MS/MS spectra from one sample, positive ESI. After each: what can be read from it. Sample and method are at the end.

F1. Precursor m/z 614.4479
mz 57.0708 | h 0.08 | ann C4H9+
mz 71.0864 | h 0.07 | ann C5H11+
mz 85.1020 | h 0.04 | ann C6H13+
mz 89.0605 | h 0.27 | ann C4H9O2+
mz 133.0865 | h 0.11 | ann C6H13O3+
mz 227.2012 | h 1.00 | ann C14H27O2+
mz 228.2047 | h 0.14
mz 415.2555 | h 0.04 | ann C18H39O10+
mz 597.4308 | h 0.08
Result: [M+NH4]+ of C30H60O11; a weak lead is CCCCCCCCCCCC(=O)OCCOCCOCCOCCOCCOCCOCCOCCOCCO or something close to it. Class: Fatty Acyls. Eluted at 1410 s.
Chance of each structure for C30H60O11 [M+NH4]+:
- CCCCCCCCCCCC(=O)OCCOCCOCCOCCOCCOCCOCCOCCOCCO: 61%
- something else: 39%

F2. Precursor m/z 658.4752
mz 57.0707 | h 0.07 | ann C4H9+
mz 89.0604 | h 0.20 | ann C4H9O2+
mz 133.0863 | h 0.10 | ann C6H13O3+
mz 227.2011 | h 1.00 | ann C14H27O2+
mz 228.2048 | h 0.16
mz 641.4491 | h 0.07 | ann C32H65O12+ loss of NH3
mz 658.4745 | h 0.14 | ann precursor
Result: [M+NH4]+ of C32H64O12; a weak lead is CCCCCCCCCCCC(=O)OCCOCCOCCOCCOCCOCCOCCOCCOCCOCCO or something close to it. Class: Fatty Acyls. Eluted at 1409 s.
Chance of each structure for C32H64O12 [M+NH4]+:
- CCCCCCCCCCCC(=O)OCCOCCOCCOCCOCCOCCOCCOCCOCCOCCO: 69%
- something else: 31%

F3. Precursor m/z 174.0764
mz 67.0552 | h 0.10 | ann C5H7+
mz 68.0501 | h 0.42 | ann C4H6N+
mz 69.0344 | h 0.11 | ann C4H5O+
mz 72.0452 | h 0.11 | ann C3H6NO+
mz 72.0814 | h 0.12 | ann C4H10N+
mz 80.0503 | h 0.20 | ann C5H6N+ loss of C2H6O4
mz 82.0658 | h 0.21 | ann C5H8N+ loss of C2H4O4
mz 84.0814 | h 0.35 | ann C5H10N+ loss of C2H2O4
mz 85.0293 | h 0.10 | ann C4H5O2+ loss of C3H7NO2
mz 85.0655 | h 0.13 | ann C5H9O+ loss of C2H3NO3
mz 86.0608 | h 0.20 | ann C4H8NO+ loss of C3H4O3
mz 87.0447 | h 0.21 | ann C4H7O2+ loss of C3H5NO2
mz 88.0223 | h 0.18
mz 91.0549 | h 0.11
mz 96.0451 | h 0.12 | ann C5H6NO+ loss of C2H6O3
mz 96.0645 | h 0.13
mz 98.9847 | h 0.60
mz 99.0451 | h 0.13 | ann C5H7O2+ loss of C2H5NO2
mz 108.0449 | h 0.37 | ann C6H6NO+ loss of CH6O3
mz 110.0608 | h 0.68 | ann C6H8NO+ loss of CH2O2 + H2O
mz 111.0444 | h 0.18 | ann C6H7O2+ loss of CH5NO2
mz 114.0556 | h 0.11 | ann C5H8NO2+ loss of C2H4O2
mz 118.0660 | h 0.15
mz 119.0859 | h 0.35
mz 126.0554 | h 0.55 | ann C6H8NO2+ loss of CH4O2
mz 128.0709 | h 0.50 | ann C6H10NO2+ loss of CH2O2
mz 128.1076 | h 0.46
mz 130.0320 | h 0.18
mz 132.0813 | h 0.69
mz 133.1016 | h 0.40
mz 146.0812 | h 0.13 | ann C6H12NO3+ loss of CO
mz 147.0555 | h 0.16
mz 151.9389 | h 0.09
mz 156.0652 | h 0.18
mz 156.1027 | h 0.17
mz 174.0783 | h 1.00 | ann precursor
Result: Tentative composition C7H12NO4+. Eluted at 1408 s.

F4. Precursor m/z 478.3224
mz 285.1394 | h 0.02 | ann C20H17N2+
mz 329.2024 | h 0.03 | ann C23H25N2+
mz 405.2211 | h 0.02
mz 434.2606 | h 0.21 | ann C30H32N3+ loss of C3H8
mz 435.2638 | h 0.07
mz 448.2749 | h 0.02
mz 449.2835 | h 0.05
mz 450.2866 | h 0.02
mz 478.3232 | h 1.00 | ann precursor
Result: Tentatively CCN=C1C=CC(=C(c2ccc(N(CC)CC)cc2)c2ccc(N(CC)CC)cc2)c2ccccc21 (C33H39N3, [M+H]+). Class: Benzene and substituted derivatives. Eluted at 1408 s.
Chance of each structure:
- CCN=C1C=CC(=C(c2ccc(N(CC)CC)cc2)c2ccc(N(CC)CC)cc2)c2ccccc21 as [M+H]+: 53%
- cascade blue, CCNc1cc(C(=C2C=CC(=[N+](CC)CC)C=C2)c2ccc(N(CC)CC)cc2)cc2ccccc12 as [M]+: 8%
- CCN=C1C=C(c2ccc(N(CC)CC)cc2)C(=Cc2ccc(N(CC)CC)cc2)c2ccccc21 as [M+H]+: 6%
- something else: 33%

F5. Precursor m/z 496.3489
mz 89.0604 | h 0.22 | ann C4H9O2+
mz 103.0397 | h 0.05 | ann C4H7O3+
mz 133.0863 | h 0.09 | ann C6H13O3+
mz 227.2011 | h 1.00 | ann C14H27O2+
mz 228.2049 | h 0.14
mz 283.1761 | h 0.26 | ann C12H27O7+
mz 496.3460 | h 0.05 | ann precursor
Result: [M+NH4]+ of C24H46O9; a weak lead is CCCCCCCCCCCC(=O)OCCOCCOCCOCCOCCOCC(=O)O or something close to it. Eluted at 1410 s.
Chance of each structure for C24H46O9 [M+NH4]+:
- CCCCCCCCCCCC(=O)OCCOCCOCCOCCOCCOCC(=O)O: 60%
- something else: 40%

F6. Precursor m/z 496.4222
mz 89.0604 | h 0.29
mz 133.0865 | h 0.13
mz 227.2012 | h 1.00 | ann C14H27O2+
mz 228.2048 | h 0.22
mz 283.1758 | h 0.26 | ann C12H27O7+
mz 284.1798 | h 0.05
Result: [M+NH4]+ of C26H54O7; a weak lead is 3,6,9,12,15,18-Hexaoxadotriacontan-1-ol, CCCCCCCCCCCCCCOCCOCCOCCOCCOCCOCCO or something close to it. Class: Organooxygen compounds. Eluted at 1409 s.
Chance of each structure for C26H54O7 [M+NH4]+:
- 3,6,9,12,15,18-Hexaoxadotriacontan-1-ol, CCCCCCCCCCCCCCOCCOCCOCCOCCOCCOCCO: 41%
- something else: 59%

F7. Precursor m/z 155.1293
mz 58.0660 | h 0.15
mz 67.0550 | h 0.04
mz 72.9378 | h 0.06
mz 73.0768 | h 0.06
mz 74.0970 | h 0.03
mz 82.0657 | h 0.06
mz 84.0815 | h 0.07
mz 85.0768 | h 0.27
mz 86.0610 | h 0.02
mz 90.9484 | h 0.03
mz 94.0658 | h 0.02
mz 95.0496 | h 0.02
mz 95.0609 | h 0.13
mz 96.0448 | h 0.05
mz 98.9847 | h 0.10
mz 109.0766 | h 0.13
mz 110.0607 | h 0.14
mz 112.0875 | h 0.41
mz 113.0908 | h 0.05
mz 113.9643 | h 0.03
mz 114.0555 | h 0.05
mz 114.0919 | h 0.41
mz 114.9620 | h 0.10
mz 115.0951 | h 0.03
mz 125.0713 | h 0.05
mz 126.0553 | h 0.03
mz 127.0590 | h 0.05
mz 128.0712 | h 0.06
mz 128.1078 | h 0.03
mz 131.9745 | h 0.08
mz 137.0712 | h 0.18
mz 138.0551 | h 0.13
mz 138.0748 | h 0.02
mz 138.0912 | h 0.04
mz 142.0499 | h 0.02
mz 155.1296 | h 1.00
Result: Likely formula C7H14N4 ([M+H]+, ion C7H15N4+). Eluted at 1409 s.

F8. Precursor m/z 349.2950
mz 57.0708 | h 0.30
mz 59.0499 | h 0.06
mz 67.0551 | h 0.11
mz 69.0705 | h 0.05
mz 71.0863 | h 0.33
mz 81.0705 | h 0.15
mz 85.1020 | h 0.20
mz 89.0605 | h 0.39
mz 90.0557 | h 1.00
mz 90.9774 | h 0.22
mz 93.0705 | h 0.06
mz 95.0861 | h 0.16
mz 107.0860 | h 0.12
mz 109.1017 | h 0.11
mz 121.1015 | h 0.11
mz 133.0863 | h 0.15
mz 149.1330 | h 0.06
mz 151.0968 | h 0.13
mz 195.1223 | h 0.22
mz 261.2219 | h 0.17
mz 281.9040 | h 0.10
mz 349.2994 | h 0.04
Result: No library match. No confident formula. By mass alone: 149.1330 C11H17+, 133.0863 C6H13O3+, 121.1015 C9H13+, 109.1017 C8H13+, 107.0860 C8H11+, 95.0861 C7H11+, 93.0705 C7H9+, 90.0557 C3H8NO2+, 89.0605 C4H9O2+, 85.1020 C6H13+, 81.0705 C6H9+, 71.0863 C5H11+, 69.0705 C5H9+, 67.0551 C5H7+, 59.0499 C3H7O+. Possible markers: 133.0863 (polyethylene glycol unit), 89.0605 (polyethylene glycol unit). Eluted at 1409 s.

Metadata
Organism: Cyrtopodium glutiniferum
Mass spectrometer: Q Exactive Plus
Preparation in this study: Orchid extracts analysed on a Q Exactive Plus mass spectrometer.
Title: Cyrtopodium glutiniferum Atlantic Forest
